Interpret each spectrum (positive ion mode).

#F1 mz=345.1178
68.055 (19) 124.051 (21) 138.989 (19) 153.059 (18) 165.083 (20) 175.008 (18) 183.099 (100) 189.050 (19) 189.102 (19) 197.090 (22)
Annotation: Not annotated. Retention 1.3 min.

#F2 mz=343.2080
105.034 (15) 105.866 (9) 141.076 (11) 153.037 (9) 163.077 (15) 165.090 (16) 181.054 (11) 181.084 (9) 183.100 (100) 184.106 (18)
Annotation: Tentative composition C16H32NaO6+. This scan alone may not settle the call. (p = 0.80). Retention 1.5 min.
Fragment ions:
- 105.034: C7H5O+
- 165.090: C10H13O2+
- 181.084: C8H14NaO3+
- 183.100: C8H16NaO3+

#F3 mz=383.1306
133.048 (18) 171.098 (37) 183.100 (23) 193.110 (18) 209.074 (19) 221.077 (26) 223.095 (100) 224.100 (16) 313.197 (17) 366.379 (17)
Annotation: Precursor loses C6H10O5 to 221.077. Retention 2.5 min.

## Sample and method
Species named by the depositors: Homo sapiens
Mass spectrometer: maXis
Study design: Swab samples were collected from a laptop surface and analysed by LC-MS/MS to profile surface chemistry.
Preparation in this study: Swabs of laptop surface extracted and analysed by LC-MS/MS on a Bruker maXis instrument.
This injection: setting: laptop surface; material: laptop surface swab
Study: laptop v3
Repository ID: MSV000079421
